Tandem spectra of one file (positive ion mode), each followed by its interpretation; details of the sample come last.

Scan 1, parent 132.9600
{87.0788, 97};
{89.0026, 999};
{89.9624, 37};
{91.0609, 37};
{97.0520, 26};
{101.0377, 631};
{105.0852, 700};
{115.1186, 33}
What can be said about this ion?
Reads as inorganic or metal-containing ion. This scan alone may not settle the call. Estimated probability 0.78. Elutes at 621 s.

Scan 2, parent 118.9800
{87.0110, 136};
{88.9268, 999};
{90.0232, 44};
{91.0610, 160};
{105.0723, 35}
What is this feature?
Reads as inorganic or metal-containing ion. This scan alone may not settle the call. Estimated probability 0.78. Elutes at 625 s.

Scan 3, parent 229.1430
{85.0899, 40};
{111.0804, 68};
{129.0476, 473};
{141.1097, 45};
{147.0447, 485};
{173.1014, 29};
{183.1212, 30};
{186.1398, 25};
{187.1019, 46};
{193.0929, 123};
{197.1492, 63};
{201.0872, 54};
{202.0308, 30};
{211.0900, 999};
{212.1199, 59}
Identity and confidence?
Tentative composition C12H21O4+. This scan alone may not settle the call. Much of the strong signal is not assigned to this ion. Elutes at 622 s.

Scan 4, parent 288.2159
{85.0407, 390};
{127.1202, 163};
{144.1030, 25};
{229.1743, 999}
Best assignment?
Tentative composition C15H30NO4+. This scan alone may not settle the call. Much of the strong signal is not assigned to this ion. Elutes at 625 s.

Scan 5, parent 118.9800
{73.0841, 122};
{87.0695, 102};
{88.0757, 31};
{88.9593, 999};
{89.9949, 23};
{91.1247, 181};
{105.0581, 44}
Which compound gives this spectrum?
Reads as inorganic or metal-containing ion. This scan alone may not settle the call. Estimated probability 0.78. Elutes at 623 s.

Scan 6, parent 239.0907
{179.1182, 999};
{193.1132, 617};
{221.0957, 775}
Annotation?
Tentative composition C12H15O5+. This scan alone may not settle the call. Much of the strong signal is not assigned to this ion. Elutes at 623 s.

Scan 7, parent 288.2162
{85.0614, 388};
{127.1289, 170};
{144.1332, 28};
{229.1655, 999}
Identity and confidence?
Tentative composition C15H30NO4+. This scan alone may not settle the call. Estimated probability 0.75. Elutes at 622 s.

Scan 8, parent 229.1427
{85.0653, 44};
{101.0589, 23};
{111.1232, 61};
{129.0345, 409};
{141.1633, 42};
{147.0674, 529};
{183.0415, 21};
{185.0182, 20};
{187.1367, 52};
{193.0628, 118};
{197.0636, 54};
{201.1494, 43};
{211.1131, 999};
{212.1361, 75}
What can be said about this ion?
Tentative composition C12H21O4+. This scan alone may not settle the call. Much of the strong signal is not assigned to this ion. Elutes at 624 s.

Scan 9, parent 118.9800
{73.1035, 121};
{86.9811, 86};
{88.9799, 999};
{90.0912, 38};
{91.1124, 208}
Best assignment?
Reads as inorganic or metal-containing ion. Estimated probability 0.80. Elutes at 624 s.

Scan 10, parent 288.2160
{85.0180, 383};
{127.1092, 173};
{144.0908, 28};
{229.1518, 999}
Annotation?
Tentative composition C15H30NO4+. This scan alone may not settle the call. Much of the strong signal is not assigned to this ion. Elutes at 624 s.

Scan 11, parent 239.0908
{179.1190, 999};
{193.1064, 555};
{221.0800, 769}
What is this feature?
Composition C12H15O5+; not identified further. This scan alone may not settle the call. Much of the strong signal is not assigned to this ion. Elutes at 622 s.

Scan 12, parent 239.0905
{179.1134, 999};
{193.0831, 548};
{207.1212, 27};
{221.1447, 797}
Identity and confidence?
Tentative composition C12H15O5+. This scan alone may not settle the call. Much of the strong signal is not assigned to this ion. Elutes at 625 s.

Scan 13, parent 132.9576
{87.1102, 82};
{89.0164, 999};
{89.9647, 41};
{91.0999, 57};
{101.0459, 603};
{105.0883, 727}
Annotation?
Reads as inorganic or metal-containing ion. This scan alone may not settle the call. Estimated probability 0.78. Elutes at 626 s.

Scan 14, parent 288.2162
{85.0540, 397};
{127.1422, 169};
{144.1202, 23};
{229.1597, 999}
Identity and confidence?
Tentative composition C15H30NO4+. This scan alone may not settle the call. Much of the strong signal is not assigned to this ion. Elutes at 623 s.

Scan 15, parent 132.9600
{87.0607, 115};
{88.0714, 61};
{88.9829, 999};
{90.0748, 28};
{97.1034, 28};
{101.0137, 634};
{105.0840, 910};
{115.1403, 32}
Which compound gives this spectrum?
Reads as inorganic or metal-containing ion. This scan alone may not settle the call. Estimated probability 0.78. Elutes at 625 s.

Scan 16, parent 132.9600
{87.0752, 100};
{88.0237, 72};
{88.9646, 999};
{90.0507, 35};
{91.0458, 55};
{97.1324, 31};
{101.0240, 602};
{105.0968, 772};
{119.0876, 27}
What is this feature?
Reads as inorganic or metal-containing ion. This scan alone may not settle the call. Estimated probability 0.78. Elutes at 623 s.

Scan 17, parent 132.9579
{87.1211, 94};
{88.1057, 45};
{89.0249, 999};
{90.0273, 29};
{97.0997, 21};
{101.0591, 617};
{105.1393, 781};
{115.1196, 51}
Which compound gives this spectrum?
Reads as inorganic or metal-containing ion. This scan alone may not settle the call. Estimated probability 0.55. Elutes at 622 s.

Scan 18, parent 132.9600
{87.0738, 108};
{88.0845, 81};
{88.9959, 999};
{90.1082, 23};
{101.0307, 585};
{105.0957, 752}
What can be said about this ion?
Reads as inorganic or metal-containing ion. This scan alone may not settle the call. Estimated probability 0.78. Elutes at 624 s.

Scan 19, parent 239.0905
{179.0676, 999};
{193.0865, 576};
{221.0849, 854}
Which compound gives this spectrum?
C12H15O5+; most likely C12H14O5 as [M+H]+. No structure assigned. Much of the strong signal is not assigned to this ion. Elutes at 624 s.

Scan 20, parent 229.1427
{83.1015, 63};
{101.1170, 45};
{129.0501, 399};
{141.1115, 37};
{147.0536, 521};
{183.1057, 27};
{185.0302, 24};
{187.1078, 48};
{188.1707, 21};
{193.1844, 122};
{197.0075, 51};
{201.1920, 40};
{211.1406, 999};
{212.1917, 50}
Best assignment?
Tentative composition C12H21O4+. This scan alone may not settle the call. Much of the strong signal is not assigned to this ion. Elutes at 625 s.

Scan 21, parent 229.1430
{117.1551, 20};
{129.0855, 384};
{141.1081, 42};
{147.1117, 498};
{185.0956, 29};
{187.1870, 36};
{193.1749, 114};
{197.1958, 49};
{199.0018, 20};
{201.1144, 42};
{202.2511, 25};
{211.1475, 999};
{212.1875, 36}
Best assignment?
Tentative composition C12H21O4+. This scan alone may not settle the call. Much of the strong signal is not assigned to this ion. Elutes at 623 s.

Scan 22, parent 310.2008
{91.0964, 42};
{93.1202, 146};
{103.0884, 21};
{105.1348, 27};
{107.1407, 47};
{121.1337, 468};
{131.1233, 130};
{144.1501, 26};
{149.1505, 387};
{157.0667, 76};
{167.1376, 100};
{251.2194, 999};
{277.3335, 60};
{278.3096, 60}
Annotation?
Tentative composition C15H29NNaO4+. This ion alone may not settle the call. Much of the strong signal is not assigned to this ion. Elutes at 621 s.

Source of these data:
Species: Homo sapiens
Mass spectrometer: LTQ Orbitrap Velos (Thermo Scientific)
This injection: material: maternal plasma
Study: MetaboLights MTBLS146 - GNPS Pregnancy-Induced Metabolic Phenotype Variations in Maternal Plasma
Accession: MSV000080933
